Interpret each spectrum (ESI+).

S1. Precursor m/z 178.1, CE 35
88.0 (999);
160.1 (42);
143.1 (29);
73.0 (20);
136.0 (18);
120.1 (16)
Best ion formula, uncertain: C6H12NO3S+. This scan alone may not settle the call. RT = 462 s

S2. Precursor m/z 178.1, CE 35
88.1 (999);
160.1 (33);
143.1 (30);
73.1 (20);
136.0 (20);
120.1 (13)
Best ion formula, uncertain: C6H12NO3S+. This scan alone may not settle the call. RT = 465 s

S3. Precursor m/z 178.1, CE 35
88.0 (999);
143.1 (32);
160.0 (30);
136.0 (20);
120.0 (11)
Best ion formula, uncertain: C6H12NO3S+. This scan alone may not settle the call. RT = 467 s

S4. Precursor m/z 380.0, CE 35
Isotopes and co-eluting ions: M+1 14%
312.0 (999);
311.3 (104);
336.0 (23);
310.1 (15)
Reads as inorganic or metal-containing ion. This scan alone may not settle the call. RT = 452 s

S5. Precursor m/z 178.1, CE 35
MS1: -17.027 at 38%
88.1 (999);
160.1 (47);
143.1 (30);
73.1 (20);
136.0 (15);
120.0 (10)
Best ion formula, uncertain: C6H12NO3S+. This scan alone may not settle the call. RT = 446 s

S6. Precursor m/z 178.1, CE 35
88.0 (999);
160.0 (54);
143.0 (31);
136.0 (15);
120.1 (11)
Best ion formula, uncertain: C6H12NO3S+. This scan alone may not settle the call. RT = 444 s

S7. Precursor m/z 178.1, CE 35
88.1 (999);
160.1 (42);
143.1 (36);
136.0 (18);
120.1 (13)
Best ion formula, uncertain: C6H12NO3S+. This scan alone may not settle the call. RT = 458 s

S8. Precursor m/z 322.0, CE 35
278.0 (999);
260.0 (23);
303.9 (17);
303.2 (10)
Reads as inorganic or metal-containing ion. RT = 443 s

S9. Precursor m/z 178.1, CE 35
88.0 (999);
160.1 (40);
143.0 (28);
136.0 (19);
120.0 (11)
Composition C6H12NO3S+; not identified further. This scan alone may not settle the call. RT = 451 s

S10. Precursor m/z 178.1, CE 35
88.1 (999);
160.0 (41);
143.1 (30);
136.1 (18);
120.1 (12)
Best ion formula, uncertain: C6H12NO3S+. This scan alone may not settle the call. RT = 456 s

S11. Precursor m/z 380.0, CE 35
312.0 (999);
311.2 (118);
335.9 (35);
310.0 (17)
Reads as inorganic or metal-containing ion. RT = 441 s

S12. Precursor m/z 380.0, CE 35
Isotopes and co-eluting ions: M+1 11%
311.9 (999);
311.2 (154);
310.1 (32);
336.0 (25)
Reads as inorganic or metal-containing ion. This scan alone may not settle the call. RT = 450 s

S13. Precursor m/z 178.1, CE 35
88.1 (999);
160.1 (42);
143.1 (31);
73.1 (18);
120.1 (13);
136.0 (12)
Best ion formula, uncertain: C6H12NO3S+. This scan alone may not settle the call. The spectrum may be mixed. RT = 454 s

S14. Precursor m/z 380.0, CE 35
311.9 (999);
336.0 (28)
Reads as inorganic or metal-containing ion. This scan alone may not settle the call. RT = 445 s

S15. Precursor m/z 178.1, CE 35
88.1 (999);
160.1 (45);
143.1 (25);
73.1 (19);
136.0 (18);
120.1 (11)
Best ion formula, uncertain: C6H12NO3S+. This scan alone may not settle the call. RT = 460 s

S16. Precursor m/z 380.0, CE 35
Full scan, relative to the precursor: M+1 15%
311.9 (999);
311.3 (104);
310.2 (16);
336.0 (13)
Reads as inorganic or metal-containing ion. RT = 460 s

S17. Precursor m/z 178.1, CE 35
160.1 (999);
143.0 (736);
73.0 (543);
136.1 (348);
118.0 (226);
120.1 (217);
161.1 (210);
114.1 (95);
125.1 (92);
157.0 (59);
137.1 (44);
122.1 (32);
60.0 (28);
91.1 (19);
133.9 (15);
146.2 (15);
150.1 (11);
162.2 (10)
Best ion formula, uncertain: C6H12NO3S+. This scan alone may not settle the call. RT = 464 s

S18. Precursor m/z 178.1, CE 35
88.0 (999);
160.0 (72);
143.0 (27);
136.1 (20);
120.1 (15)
Best ion formula, uncertain: C6H12NO3S+. Likely class: Carboxylic acids and derivatives. RT = 441 s.
Possible structures for C6H11NO3S [M+H]+ (probability): 2-amino-3-prop-2-enylsulfinylpropanoic acid, C=CC[S+]([O-])CC(N)C(=O)O: 32%; S-(1-Propenyl)-cysteine sulfoxide, CC=C[S+]([O-])CC(N)C(=O)O: 10%; other: 58%

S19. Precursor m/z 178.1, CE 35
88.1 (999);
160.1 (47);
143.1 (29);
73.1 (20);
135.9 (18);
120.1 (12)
Composition C6H12NO3S+; not identified further. This scan alone may not settle the call. RT = 449 s

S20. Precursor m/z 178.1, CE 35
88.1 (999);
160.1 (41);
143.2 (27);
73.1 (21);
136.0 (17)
Best ion formula, uncertain: C6H12NO3S+. This scan alone may not settle the call. RT = 453 s

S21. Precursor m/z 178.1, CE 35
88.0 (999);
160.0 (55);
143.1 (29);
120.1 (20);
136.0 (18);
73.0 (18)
Best ion formula, uncertain: C6H12NO3S+. This scan alone may not settle the call. RT = 443 s

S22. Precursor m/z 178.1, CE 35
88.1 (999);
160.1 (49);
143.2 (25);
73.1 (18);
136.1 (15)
Best ion formula, uncertain: C6H12NO3S+. This scan alone may not settle the call. RT = 459 s

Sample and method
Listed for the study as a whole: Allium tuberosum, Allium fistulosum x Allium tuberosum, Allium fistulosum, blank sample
Instrument: LTQ-FT (Thermo Fisher Scientific)
Run details: organism: Allium tuberosum; cultivar: Kinumidori; tissue: leaf
Data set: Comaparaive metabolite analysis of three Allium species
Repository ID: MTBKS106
